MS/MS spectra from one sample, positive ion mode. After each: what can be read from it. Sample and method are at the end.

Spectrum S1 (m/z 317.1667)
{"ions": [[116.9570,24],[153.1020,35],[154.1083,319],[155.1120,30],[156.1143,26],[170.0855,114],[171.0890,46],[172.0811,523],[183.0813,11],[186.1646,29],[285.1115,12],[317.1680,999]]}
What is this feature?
Low-mass fragments fit 154.1083 C6H12N5+, 153.1020 C8H13N2O+. RT 9.3 min.

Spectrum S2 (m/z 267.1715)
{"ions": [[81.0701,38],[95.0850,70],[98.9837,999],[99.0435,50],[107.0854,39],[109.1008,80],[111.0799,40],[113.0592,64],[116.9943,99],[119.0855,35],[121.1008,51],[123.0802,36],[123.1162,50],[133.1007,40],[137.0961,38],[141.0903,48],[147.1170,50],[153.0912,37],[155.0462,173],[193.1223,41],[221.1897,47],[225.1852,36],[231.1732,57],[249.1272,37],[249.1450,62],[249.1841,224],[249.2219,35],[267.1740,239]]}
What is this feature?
Tentative composition C12H28O4P+. RT 9.3 min.
Assigned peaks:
- 95.0850 C7H11+ (C5H17O4P lost)
- 98.9837 H4O4P+ (C12H24 lost)
- 109.1008 C8H13+ (C4H15O4P lost)
- 111.0799 C7H11O+ (C5H17O3P lost)
- 121.1008 C9H13+ (C3H15O4P lost)
- 123.1162 C9H15+ (C3H13O4P lost)
- 147.1170 C11H15+ (CH13O4P lost)
- 155.0462 C4H12O4P+ (C8H16 lost)
- 267.1740 C12H28O4P+ precursor

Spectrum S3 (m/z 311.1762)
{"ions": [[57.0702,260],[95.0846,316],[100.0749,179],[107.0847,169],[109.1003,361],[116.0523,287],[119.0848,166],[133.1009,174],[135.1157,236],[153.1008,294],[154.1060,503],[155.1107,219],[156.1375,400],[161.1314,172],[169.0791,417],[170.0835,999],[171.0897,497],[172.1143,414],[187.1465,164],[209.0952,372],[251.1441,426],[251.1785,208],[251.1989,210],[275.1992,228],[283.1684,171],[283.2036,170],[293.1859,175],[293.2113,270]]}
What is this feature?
Losses from the precursor: HCl to 275.1992. Low-mass fragments fit 156.1375 C9H18NO+, 133.1009 C10H13+, 119.0848 C9H11+, 57.0702 C4H9+. RT 9.3 min.

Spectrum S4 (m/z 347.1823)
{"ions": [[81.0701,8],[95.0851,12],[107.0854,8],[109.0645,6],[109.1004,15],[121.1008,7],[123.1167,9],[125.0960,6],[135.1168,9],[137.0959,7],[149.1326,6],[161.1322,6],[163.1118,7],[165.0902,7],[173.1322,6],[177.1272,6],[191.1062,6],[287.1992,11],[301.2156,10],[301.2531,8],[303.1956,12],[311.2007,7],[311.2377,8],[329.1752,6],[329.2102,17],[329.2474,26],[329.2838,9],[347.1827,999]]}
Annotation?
Tentative composition C18H28NaO5+. This scan alone may not settle the call. RT 9.3 min.
Possible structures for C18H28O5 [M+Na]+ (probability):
- Hymeglusin, CC(=CC(=O)O)C=C(C)CC(C)CCCCC1OC(=O)C1CO, p=22%
- something else, p=78%
Assigned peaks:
- 81.0701 C6H9+
- 95.0851 C7H11+
- 107.0854 C8H11+
- 109.0645 C7H9O+
- 109.1004 C8H13+
- 121.1008 C9H13+
- 123.1167 C9H15+
- 125.0960 C8H13O+
- 135.1168 C10H15+
- 137.0959 C9H13O+
- 149.1326 C11H17+ (C7H11NaO5 lost)
- 161.1322 C12H17+ (C6H11NaO5 lost)
- 163.1118 C11H15O+ (C7H13NaO4 lost)
- 165.0902 C10H13O2+ (C8H15NaO3 lost)
- 173.1322 C13H17+ (C5H11NaO5 lost)
- 177.1272 C12H17O+ (C6H11NaO4 lost)
- 191.1062 C12H15O2+ (C6H13NaO3 lost)
- 347.1827 C18H28NaO5+ precursor

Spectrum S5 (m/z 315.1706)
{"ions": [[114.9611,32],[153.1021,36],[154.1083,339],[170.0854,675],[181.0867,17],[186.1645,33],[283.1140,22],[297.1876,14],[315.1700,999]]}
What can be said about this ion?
Low-mass fragments fit 154.1083 C6H12N5+, 153.1021 C8H13N2O+. RT 9.4 min.

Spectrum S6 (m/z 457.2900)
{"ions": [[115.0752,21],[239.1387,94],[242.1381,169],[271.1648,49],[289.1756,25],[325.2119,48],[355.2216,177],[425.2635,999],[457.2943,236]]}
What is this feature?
Tentative composition C23H41N2O7+. RT 9.5 min.
Assigned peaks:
- 239.1387 C12H19N2O3+
- 242.1381 C12H20NO4+
- 271.1648 C13H23N2O4+ (C10H18O3 lost)
- 325.2119 C17H29N2O4+ (C6H12O3 lost)
- 355.2216 C18H31N2O5+ (C5H10O2 lost)
- 425.2635 C22H37N2O6+ (CH4O lost)
- 457.2943 C23H41N2O7+ precursor

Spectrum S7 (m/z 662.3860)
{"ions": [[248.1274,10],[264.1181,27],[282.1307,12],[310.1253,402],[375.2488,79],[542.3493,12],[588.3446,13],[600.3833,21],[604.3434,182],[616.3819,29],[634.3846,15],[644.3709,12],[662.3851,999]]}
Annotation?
Likely formula C34H57NO10 ([M+Na]+, ion C34H57NNaO10+). RT 9.5 min.
Assigned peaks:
- 310.1253 C13H21NNaO6+
- 375.2488 C21H36NaO4+
- 604.3434 C31H51NNaO9+ (C3H6O lost)
- 616.3819 C33H55NNaO8+ (CH2O2 lost)
- 662.3851 C34H57NNaO10+ precursor

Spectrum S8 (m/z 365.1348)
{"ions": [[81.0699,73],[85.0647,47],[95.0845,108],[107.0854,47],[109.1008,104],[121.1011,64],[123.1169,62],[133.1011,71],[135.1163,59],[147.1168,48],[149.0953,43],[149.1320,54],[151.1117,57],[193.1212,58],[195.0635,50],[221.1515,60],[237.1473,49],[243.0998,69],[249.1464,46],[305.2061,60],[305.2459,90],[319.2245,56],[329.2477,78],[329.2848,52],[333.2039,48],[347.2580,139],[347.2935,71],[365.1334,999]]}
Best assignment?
Tentative composition C20H22NaO5+. RT 9.6 min.

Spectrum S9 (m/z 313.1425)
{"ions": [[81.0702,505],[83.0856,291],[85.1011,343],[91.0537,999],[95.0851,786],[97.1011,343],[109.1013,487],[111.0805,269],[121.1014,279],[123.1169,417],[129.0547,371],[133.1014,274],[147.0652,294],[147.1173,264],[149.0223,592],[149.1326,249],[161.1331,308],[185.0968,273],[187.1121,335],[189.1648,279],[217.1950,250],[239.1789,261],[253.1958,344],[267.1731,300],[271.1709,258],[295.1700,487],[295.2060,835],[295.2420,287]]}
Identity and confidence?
Tentative composition C19H21O4+. RT 9.7 min.
Possible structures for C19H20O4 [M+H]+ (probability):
- Benzyl butyl phthalate, CCCCOC(=O)c1ccccc1C(=O)OCc1ccccc1, p=21%
- something else, p=79%
Assigned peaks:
- 81.0702 C6H9+
- 83.0856 C6H11+
- 85.1011 C6H13+
- 91.0537 C7H7+
- 95.0851 C7H11+
- 97.1011 C7H13+
- 109.1013 C8H13+
- 111.0805 C7H11O+
- 121.1014 C9H13+ (C10H8O4 lost)
- 123.1169 C9H15+ (C10H6O4 lost)
- 129.0547 C6H9O3+ (C13H12O lost)
- 133.1014 C10H13+ (C9H8O4 lost)
- 147.0652 C6H11O4+ (C13H10 lost)
- 147.1173 C11H15+ (C8H6O4 lost)
- 149.0223 C8H5O3+ (C11H16O lost)
- 149.1326 C11H17+ (C8H4O4 lost)
- 187.1121 C13H15O+ (C6H6O3 lost)

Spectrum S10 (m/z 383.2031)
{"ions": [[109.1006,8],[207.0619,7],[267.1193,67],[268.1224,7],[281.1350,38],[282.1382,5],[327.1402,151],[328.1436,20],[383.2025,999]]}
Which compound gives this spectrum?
Likely Tributyl citrate, CCCCOC(=O)CC(O)(CC(=O)OCCCC)C(=O)OCCCC (C18H32O7, [M+Na]+). Likely class: Carboxylic acids and derivatives. RT 9.7 min.
Possible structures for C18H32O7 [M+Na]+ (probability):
- Tributyl citrate, CCCCOC(=O)CC(O)(CC(=O)OCCCC)C(=O)OCCCC, p=86%
- tris(2-methylpropyl) 2-hydroxypropane-1,2,3-tricarboxylate, CC(C)COC(=O)CC(O)(CC(=O)OCC(C)C)C(=O)OCC(C)C, p=6%
- something else, p=8%
Assigned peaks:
- 109.1006 C8H13+
- 207.0619 C9H12NaO4+ (C9H20O3 lost)
- 267.1193 C12H20NaO5+ (C6H12O2 lost)
- 281.1350 C13H22NaO5+ (C5H10O2 lost)
- 327.1402 C14H24NaO7+ (C4H8 lost)
- 383.2025 C18H32NaO7+ precursor

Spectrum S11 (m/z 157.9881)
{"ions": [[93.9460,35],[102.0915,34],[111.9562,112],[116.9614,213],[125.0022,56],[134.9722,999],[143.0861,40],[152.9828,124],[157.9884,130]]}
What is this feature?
Likely inorganic or metal-containing ion. RT 9.7 min.

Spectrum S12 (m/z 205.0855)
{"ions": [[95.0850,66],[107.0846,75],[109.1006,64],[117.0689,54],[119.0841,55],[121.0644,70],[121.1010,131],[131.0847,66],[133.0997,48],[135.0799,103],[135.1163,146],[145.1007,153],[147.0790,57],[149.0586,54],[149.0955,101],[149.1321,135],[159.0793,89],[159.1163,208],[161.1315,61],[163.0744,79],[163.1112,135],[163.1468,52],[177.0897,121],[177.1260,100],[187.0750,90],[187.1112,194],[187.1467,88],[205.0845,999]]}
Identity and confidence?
Composition C12H13O3+; not identified further. RT 9.7 min.

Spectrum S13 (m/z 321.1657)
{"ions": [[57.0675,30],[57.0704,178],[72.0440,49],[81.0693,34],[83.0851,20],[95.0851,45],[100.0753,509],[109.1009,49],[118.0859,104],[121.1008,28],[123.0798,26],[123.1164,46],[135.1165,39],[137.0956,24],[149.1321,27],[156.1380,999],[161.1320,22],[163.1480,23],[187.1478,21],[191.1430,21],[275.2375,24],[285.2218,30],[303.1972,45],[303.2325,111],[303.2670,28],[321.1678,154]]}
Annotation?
Tentative composition C16H26NaO5+. This spectrum alone may not be enough to confirm it. Much of the strong signal is not assigned to this ion. RT 9.8 min.

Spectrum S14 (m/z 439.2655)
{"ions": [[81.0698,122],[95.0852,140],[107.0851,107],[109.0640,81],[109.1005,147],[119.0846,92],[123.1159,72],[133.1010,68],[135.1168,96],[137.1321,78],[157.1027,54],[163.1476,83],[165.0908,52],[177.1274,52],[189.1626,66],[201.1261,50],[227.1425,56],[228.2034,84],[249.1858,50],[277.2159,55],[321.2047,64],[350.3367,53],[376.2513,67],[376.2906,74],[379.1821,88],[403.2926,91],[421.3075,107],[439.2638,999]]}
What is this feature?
Tentative composition C22H40NaO7+. Another ion of the same compound would help confirm this. RT 9.8 min.
Assigned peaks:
- 81.0698 C6H9+
- 95.0852 C7H11+
- 107.0851 C8H11+
- 109.0640 C7H9O+
- 109.1005 C8H13+
- 119.0846 C9H11+
- 123.1159 C9H15+
- 133.1010 C10H13+
- 135.1168 C10H15+
- 137.1321 C10H17+
- 163.1476 C12H19+
- 165.0908 C10H13O2+
- 177.1274 C12H17O+
- 189.1626 C14H21+
- 201.1261 C14H17O+
- 227.1425 C16H19O+
- 277.2159 C18H29O2+ (C4H11NaO5 lost)
- 321.2047 C19H29O4+ (C3H11NaO3 lost)
- 439.2638 C22H40NaO7+ precursor

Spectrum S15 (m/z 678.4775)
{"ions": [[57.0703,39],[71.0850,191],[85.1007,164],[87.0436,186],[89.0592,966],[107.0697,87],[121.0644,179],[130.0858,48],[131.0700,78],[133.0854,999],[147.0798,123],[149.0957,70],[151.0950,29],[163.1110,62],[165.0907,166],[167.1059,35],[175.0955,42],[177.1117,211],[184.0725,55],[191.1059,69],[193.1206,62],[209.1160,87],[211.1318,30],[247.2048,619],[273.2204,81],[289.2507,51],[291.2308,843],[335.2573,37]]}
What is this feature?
[M+NH4]+ of C35H64O11; a weak lead is CCCCCCCCCc1ccc(OCCOCCOCCOCCOCCOCCOCCOCCOCCOCCO)cc1 or something close to it. RT 9.9 min.
Possible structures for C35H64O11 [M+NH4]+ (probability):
- CCCCCCCCCc1ccc(OCCOCCOCCOCCOCCOCCOCCOCCOCCOCCO)cc1, p=18%
- CCCCCCC(C)(C)c1ccc(OCCOCCOCCOCCOCCOCCOCCOCCOCCOCCO)cc1, p=14%
- CC(C)CC(C)CC(C)c1ccc(OCCOCCOCCOCCOCCOCCOCCOCCOCCOCCO)cc1, p=6%
- something else, p=62%
Assigned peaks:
- 71.0850 C5H11+
- 85.1007 C6H13+
- 87.0436 C4H7O2+
- 89.0592 C4H9O2+
- 107.0697 C4H11O3+
- 121.0644 C8H9O+
- 131.0700 C6H11O3+
- 133.0854 C6H13O3+
- 147.0798 C10H11O+
- 149.0957 C10H13O+
- 163.1110 C11H15O+
- 165.0907 C10H13O2+
- 175.0955 C8H15O4+
- 177.1117 C8H17O4+
- 191.1059 C12H15O2+
- 209.1160 C12H17O3+
- 247.2048 C17H27O+
- 273.2204 C19H29O+
- 291.2308 C19H31O2+

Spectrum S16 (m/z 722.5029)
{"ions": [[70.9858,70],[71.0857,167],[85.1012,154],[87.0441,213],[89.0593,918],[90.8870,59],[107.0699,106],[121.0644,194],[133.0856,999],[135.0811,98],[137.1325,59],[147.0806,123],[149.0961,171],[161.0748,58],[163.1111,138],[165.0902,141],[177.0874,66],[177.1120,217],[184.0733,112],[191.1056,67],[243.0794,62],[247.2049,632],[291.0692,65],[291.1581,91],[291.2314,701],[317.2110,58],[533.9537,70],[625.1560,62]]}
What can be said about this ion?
[M+NH4]+ of C37H68O12; a weak lead is CCCCCCCCCc1ccc(OCCOCCOCCOCCOCCOCCOCCOCCOCCOCCOCCO)cc1 or something close to it. RT 9.9 min.
Possible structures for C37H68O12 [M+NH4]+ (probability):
- CCCCCCCCCc1ccc(OCCOCCOCCOCCOCCOCCOCCOCCOCCOCCOCCO)cc1, p=37%
- CCCCCCC(C)(C)c1ccc(OCCOCCOCCOCCOCCOCCOCCOCCOCCOCCOCCO)cc1, p=11%
- CCC(C)CCC(CC)c1ccc(OCCOCCOCCOCCOCCOCCOCCOCCOCCOCCOCCO)cc1, p=6%
- something else, p=46%
Assigned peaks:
- 71.0857 C5H11+
- 85.1012 C6H13+
- 87.0441 C4H7O2+
- 89.0593 C4H9O2+
- 107.0699 C4H11O3+
- 121.0644 C8H9O+
- 133.0856 C6H13O3+
- 137.1325 C10H17+
- 147.0806 C10H11O+
- 149.0961 C10H13O+
- 163.1111 C11H15O+
- 165.0902 C10H13O2+
- 177.1120 C8H17O4+
- 184.0733 C9H12O4+•
- 191.1056 C12H15O2+
- 243.0794 C18H11O+
- 247.2049 C17H27O+
- 291.1581 C17H23O4+
- 291.2314 C19H31O2+
- 317.2110 C20H29O3+

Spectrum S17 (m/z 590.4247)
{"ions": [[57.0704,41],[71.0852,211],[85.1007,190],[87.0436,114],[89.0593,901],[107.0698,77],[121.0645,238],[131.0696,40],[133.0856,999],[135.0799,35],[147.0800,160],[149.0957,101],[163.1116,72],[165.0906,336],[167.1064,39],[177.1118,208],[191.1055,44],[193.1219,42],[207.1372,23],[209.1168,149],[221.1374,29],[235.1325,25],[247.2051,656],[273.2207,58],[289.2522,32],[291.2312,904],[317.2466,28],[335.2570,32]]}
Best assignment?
[M+NH4]+ of C31H56O9; a weak lead is CCCCCCCCCc1ccc(OCCOCCOCCOCCOCCOCCOCCOCCO)cc1 or something close to it. RT 9.9 min.
Possible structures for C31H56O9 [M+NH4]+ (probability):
- CCCCCCCCCc1ccc(OCCOCCOCCOCCOCCOCCOCCOCCO)cc1, p=30%
- CCCCCCC(C)(C)c1ccc(OCCOCCOCCOCCOCCOCCOCCOCCO)cc1, p=20%
- something else, p=50%
Assigned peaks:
- 57.0704 C4H9+
- 71.0852 C5H11+
- 85.1007 C6H13+
- 87.0436 C4H7O2+
- 107.0698 C4H11O3+
- 121.0645 C8H9O+
- 131.0696 C6H11O3+
- 147.0800 C10H11O+
- 149.0957 C10H13O+
- 163.1116 C11H15O+
- 165.0906 C10H13O2+
- 191.1055 C12H15O2+
- 193.1219 C12H17O2+
- 209.1168 C12H17O3+
- 247.2051 C17H27O+
- 273.2207 C19H29O+
- 291.2312 C19H31O2+

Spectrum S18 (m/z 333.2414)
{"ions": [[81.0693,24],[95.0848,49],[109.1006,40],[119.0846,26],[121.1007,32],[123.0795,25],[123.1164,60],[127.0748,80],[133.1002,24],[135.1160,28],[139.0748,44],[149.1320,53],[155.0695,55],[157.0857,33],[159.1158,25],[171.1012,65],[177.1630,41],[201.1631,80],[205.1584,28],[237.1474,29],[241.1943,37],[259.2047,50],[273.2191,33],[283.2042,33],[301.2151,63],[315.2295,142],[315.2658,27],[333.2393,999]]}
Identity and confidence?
Losses from the precursor: H2O to 315.2295, CH4O to 301.2151, C2H4O2 to 273.2191. Low-mass fragments fit 171.1012 C9H15O3+, 157.0857 C8H13O3+, 155.0695 C8H11O3+, 149.1320 C11H17+, 139.0748 C8H11O2+, 135.1160 C10H15+, 127.0748 C7H11O2+, 123.1164 C9H15+, 121.1007 C9H13+, 109.1006 C8H13+, 95.0848 C7H11+, 81.0693 C6H9+. RT 10.0 min.

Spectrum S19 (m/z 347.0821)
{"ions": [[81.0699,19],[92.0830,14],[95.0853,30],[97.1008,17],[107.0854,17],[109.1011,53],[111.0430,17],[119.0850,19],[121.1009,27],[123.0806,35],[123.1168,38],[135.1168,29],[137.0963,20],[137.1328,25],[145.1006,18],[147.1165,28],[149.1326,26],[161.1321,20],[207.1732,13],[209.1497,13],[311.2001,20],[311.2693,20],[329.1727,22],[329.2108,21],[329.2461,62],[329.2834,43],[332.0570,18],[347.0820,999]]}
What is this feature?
Low-mass fragments fit 145.1006 C11H13+, 135.1168 C10H15+, 123.1168 C9H15+, 121.1009 C9H13+, 119.0850 C9H11+, 109.1011 C8H13+, 107.0854 C8H11+, 97.1008 C7H13+, 95.0853 C7H11+, 81.0699 C6H9+. RT 10.1 min.

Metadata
Source given for the study: environmental samples
Instrument: LTQ Orbitrap Elite
Run details: material: sea spray aerosol on filter
Study: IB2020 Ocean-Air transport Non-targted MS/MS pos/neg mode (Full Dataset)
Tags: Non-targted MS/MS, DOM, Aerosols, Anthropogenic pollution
